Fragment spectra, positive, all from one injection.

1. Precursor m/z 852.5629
282.987 100 C7H8O10P+
570.591 32
592.557 29
610.479 8
569.677 3
793.583 2
264.973 2
794.578 2
591.645 2
203.004 2
571.312 2
581.374 1
834.630 1
Call: Tentatively the lipid PI 34:2 (C43H79O13P, [M+NH4]+). A better scan would help confirm this. RT 15.7 min.

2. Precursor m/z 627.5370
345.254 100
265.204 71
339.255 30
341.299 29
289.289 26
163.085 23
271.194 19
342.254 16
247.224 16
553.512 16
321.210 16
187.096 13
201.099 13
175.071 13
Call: Composition C41H71O4+; not identified further. A better scan would help confirm this. Much of the strong signal is not assigned to this ion. RT 16.2 min.

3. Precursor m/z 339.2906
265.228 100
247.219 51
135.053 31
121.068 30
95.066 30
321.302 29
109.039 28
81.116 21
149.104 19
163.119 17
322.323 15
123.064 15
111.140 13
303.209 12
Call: Best ion formula, uncertain: C21H39O3+. A better scan would help confirm this. Much of the strong signal is not assigned to this ion. RT 15.8 min.

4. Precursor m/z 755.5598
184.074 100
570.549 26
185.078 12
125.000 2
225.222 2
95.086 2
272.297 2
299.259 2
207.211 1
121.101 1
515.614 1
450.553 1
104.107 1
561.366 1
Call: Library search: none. Candidate ion formulas, none certain: C45H75N2O7+ (score 0.24, explains 68%). RT 16.4 min.

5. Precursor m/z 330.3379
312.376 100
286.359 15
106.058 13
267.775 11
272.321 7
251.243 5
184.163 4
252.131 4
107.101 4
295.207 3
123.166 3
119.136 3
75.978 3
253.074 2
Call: Best ion formula, uncertain: C20H44NO2+. Much of the strong signal is not assigned to this ion. RT 15.8 min.

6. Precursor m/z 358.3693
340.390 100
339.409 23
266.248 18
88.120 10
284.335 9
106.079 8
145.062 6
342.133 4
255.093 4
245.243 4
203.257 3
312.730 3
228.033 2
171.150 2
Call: Best ion formula, uncertain: C22H48NO2+. RT 15.9 min.

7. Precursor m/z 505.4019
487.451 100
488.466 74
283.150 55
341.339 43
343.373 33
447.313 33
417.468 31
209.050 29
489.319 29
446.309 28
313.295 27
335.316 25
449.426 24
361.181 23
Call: Best ion formula, uncertain: C30H53N2O4+. A better scan would help confirm this. Much of the strong signal is not assigned to this ion. RT 15.9 min.

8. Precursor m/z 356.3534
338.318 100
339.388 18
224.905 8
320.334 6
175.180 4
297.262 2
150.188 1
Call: Composition C22H46NO2+; not identified further. RT 16.2 min.

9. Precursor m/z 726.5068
146.982 100 C2H5NaO4P+
543.440 62 C33H60NaO4+
521.458 43
667.433 25 C35H65NaO8P+ (loss of C3H9N)
726.507 10 precursor
184.074 4
413.208 3
439.223 3
237.223 2
211.206 2
95.086 1
Call: Ion C38H74NNaO8P+, likely [M+Na]+ of C38H74NO8P; structure open. Class: Glycerophospholipids. RT 16.4 min.

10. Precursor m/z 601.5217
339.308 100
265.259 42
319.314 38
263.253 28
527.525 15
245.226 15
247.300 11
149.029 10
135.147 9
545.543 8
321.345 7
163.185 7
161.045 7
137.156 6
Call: Best ion formula, uncertain: C39H69O4+. Much of the strong signal is not assigned to this ion. RT 15.7 min.

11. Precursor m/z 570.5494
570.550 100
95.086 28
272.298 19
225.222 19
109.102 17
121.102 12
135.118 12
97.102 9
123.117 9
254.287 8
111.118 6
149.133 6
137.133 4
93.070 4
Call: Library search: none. No formula scored well. By mass alone: 149.133 C11H17+, 137.133 C10H17+, 135.118 C10H15+, 123.117 C9H15+, 121.102 C9H13+, 111.118 C8H15+, 109.102 C8H13+, 97.102 C7H13+, 95.086 C7H11+, 93.070 C7H9+. RT 15.8 min.

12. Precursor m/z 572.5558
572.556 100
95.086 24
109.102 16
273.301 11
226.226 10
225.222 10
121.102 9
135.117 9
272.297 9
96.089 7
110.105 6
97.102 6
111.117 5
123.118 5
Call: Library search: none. No formula scored well. By mass alone: 135.117 C10H15+, 123.118 C9H15+, 121.102 C9H13+, 111.117 C8H15+, 109.102 C8H13+, 97.102 C7H13+, 95.086 C7H11+. RT 16.3 min.

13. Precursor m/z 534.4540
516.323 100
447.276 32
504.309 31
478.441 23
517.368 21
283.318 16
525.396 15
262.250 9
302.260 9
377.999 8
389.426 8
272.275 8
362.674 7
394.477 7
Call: Best ion formula, uncertain: C33H60NO4+. A better scan would help confirm this. Much of the strong signal is not assigned to this ion. RT 15.8 min.

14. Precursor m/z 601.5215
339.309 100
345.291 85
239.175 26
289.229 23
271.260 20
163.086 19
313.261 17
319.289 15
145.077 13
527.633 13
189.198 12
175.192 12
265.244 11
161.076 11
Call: Composition C39H69O4+; not identified further. A better scan would help confirm this. Much of the strong signal is not assigned to this ion. RT 16.0 min.

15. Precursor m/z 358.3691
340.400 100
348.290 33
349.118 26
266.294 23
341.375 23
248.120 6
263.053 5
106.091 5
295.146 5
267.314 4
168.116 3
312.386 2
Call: Best ion formula, uncertain: C22H48NO2+. Much of the strong signal is not assigned to this ion. RT 16.2 min.

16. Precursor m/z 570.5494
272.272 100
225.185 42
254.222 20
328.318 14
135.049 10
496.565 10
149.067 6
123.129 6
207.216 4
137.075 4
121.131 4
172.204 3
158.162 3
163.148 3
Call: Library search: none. Candidate ion formulas, none certain: C35H72NO4+ (score 0.17, explains 29%). RT 15.8 min.

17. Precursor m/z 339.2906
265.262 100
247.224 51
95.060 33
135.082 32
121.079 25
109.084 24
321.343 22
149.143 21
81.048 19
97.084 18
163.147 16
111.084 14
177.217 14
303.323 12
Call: Best ion formula, uncertain: C21H39O3+. A better scan would help confirm this. Much of the strong signal is not assigned to this ion. RT 16.0 min.

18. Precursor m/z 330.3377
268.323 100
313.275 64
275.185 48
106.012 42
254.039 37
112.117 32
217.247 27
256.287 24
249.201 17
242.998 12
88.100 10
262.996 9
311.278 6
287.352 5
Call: Best ion formula, uncertain: C20H44NO2+. Much of the strong signal is not assigned to this ion. RT 16.4 min.

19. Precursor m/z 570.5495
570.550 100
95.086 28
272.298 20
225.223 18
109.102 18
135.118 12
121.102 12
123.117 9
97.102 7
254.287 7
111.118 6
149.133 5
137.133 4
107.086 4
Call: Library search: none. No formula scored well. By mass alone: 149.133 C11H17+, 137.133 C10H17+, 135.118 C10H15+, 123.117 C9H15+, 121.102 C9H13+, 111.118 C8H15+, 109.102 C8H13+, 107.086 C8H11+, 97.102 C7H13+, 95.086 C7H11+. RT 16.0 min.

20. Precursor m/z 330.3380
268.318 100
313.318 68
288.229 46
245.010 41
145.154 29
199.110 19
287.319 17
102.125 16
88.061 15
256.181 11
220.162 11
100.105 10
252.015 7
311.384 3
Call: Best ion formula, uncertain: C20H44NO2+. Much of the strong signal is not assigned to this ion. RT 16.0 min.

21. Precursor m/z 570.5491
570.550 100 precursor
95.086 29 C7H11+
109.102 21 C8H13+
272.298 20
225.222 19 C15H29O+
135.117 12 C10H15+
121.102 12 C9H13+
123.117 10 C9H15+
97.102 9 C7H13+
254.287 8
111.118 8 C8H15+
149.133 5 C11H17+
96.092 4
107.086 4 C8H11+
Call: Best ion formula, uncertain: C35H72NO4+. A better scan would help confirm this. RT 16.4 min.

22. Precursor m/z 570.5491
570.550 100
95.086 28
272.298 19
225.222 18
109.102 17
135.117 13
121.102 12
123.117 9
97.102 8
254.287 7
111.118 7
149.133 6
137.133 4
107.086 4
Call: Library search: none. No formula scored well. By mass alone: 149.133 C11H17+, 137.133 C10H17+, 135.117 C10H15+, 123.117 C9H15+, 121.102 C9H13+, 111.118 C8H15+, 109.102 C8H13+, 107.086 C8H11+, 97.102 C7H13+, 95.086 C7H11+. RT 16.3 min.

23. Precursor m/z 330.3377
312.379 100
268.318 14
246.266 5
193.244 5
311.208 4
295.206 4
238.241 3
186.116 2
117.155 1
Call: Best ion formula, uncertain: C20H44NO2+. Much of the strong signal is not assigned to this ion. RT 16.3 min.

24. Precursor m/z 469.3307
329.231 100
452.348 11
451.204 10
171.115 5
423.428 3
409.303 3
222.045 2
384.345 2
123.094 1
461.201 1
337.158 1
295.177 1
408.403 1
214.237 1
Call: Best ion formula, uncertain: C28H46NaO4+. Another ion of the same compound would help confirm this. Much of the strong signal is not assigned to this ion. RT 15.8 min.

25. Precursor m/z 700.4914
641.481 100 C36H68NO6P+•
642.156 50
517.529 22
495.525 3
496.432 2
184.084 2
472.352 1
Call: Best ion formula, uncertain: C36H72NNaO8P+. A better scan would help confirm this. RT 16.1 min.

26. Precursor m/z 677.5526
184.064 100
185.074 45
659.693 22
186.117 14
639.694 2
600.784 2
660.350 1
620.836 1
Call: Best ion formula, uncertain: C45H73O4+. A better scan would help confirm this. Much of the strong signal is not assigned to this ion. RT 16.2 min.

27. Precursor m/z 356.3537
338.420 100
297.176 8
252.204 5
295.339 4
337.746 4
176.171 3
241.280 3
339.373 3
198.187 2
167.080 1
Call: Composition C22H46NO2+; not identified further. Much of the strong signal is not assigned to this ion. RT 15.8 min.

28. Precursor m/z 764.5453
194.947 100
592.531 94 C37H70NO4+
570.561 75
610.520 8 C33H73NO6P+
522.335 5
569.617 5
591.536 4
176.958 3
493.253 2
746.475 2
448.359 2
475.250 1
Call: Best ion formula, uncertain: C40H79NO10P+. A better scan would help confirm this. RT 16.3 min.

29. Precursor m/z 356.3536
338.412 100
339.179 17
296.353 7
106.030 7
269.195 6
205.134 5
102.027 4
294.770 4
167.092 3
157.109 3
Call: Composition C22H46NO2+; not identified further. Much of the strong signal is not assigned to this ion. RT 16.3 min.

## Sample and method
Source: Homo sapiens
MS platform: LTQ Orbitrap Velos
Time: 48 h
Treatment: viral protein orf9c plasmid
Material: cells
Strain: HEK293T
Dataset: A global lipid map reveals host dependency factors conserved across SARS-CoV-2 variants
